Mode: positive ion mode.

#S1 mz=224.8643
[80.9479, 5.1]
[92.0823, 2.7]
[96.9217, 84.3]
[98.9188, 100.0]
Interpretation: Reads as inorganic or metal-containing ion. A better scan would help confirm this. Estimated probability 0.78. Eluted at 90 s.

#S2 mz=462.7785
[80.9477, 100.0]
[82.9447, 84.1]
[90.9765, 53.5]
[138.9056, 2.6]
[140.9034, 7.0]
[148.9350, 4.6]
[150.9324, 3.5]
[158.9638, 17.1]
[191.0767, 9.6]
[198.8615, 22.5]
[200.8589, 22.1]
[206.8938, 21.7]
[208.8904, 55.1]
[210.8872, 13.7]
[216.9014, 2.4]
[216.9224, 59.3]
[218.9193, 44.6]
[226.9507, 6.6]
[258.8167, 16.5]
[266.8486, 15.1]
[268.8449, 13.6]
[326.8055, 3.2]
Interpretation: Reads as inorganic or metal-containing ion. Estimated probability 0.80. Eluted at 90 s.

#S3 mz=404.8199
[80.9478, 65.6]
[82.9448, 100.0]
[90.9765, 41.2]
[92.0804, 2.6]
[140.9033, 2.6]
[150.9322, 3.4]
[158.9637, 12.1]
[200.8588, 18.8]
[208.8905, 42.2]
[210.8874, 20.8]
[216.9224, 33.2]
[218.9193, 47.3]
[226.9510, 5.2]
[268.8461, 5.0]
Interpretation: Reads as inorganic or metal-containing ion. Estimated probability 0.80. Eluted at 90 s.

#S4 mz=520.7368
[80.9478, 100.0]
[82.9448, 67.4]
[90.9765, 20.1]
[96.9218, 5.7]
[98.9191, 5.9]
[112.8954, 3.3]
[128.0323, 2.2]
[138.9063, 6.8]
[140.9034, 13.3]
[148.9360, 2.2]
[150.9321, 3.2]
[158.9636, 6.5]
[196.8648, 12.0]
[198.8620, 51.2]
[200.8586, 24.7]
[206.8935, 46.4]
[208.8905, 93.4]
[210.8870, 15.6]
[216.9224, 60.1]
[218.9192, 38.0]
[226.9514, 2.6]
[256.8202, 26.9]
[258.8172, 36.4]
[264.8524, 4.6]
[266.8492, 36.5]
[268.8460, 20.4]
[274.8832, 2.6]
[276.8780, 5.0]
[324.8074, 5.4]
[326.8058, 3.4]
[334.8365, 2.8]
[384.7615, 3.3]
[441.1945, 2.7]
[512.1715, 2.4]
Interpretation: Reads as inorganic or metal-containing ion. Estimated probability 0.80. Eluted at 88 s.

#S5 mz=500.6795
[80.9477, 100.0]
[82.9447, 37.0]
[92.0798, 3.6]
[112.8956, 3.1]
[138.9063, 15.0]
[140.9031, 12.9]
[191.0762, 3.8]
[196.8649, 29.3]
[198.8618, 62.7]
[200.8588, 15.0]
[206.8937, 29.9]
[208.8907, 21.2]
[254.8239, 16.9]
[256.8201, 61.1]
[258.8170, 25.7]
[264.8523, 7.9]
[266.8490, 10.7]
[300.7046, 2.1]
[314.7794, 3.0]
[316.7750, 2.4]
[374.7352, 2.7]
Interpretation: Reads as inorganic or metal-containing ion. Estimated probability 0.80. Eluted at 89 s.

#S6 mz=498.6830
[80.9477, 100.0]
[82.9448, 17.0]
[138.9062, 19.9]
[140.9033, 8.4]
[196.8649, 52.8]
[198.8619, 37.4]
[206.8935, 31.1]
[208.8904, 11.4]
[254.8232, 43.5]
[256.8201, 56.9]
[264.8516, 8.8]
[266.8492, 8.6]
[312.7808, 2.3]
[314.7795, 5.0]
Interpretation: Reads as inorganic or metal-containing ion. Estimated probability 0.80. Eluted at 89 s.

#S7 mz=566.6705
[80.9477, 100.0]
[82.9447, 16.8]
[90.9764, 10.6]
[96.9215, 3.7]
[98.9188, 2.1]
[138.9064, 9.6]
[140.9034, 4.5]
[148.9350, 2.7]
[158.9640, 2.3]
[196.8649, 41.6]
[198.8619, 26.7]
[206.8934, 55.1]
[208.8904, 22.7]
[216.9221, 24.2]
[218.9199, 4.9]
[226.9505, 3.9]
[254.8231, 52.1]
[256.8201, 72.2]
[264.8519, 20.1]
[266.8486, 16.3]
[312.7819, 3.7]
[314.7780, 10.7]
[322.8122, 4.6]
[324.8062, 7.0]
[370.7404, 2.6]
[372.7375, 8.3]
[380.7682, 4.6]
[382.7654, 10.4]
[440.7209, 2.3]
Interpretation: Reads as inorganic or metal-containing ion. Estimated probability 0.80. Eluted at 89 s.

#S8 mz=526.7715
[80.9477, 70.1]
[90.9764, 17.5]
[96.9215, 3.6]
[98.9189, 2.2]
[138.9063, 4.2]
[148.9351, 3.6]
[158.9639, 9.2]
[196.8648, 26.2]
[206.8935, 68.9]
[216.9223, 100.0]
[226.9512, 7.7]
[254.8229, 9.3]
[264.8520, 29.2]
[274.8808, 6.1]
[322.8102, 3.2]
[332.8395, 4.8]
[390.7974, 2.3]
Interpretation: Reads as inorganic or metal-containing ion. Estimated probability 0.80. Eluted at 90 s.

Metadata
Source: Homo sapiens
Preparation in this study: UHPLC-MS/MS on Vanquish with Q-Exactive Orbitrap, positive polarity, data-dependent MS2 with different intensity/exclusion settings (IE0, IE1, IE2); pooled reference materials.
Sample metadata: method: LC-MS/MS positive, data-dependent MS2 setting IE2; material: plasma (reference material SRM 1950)
Title: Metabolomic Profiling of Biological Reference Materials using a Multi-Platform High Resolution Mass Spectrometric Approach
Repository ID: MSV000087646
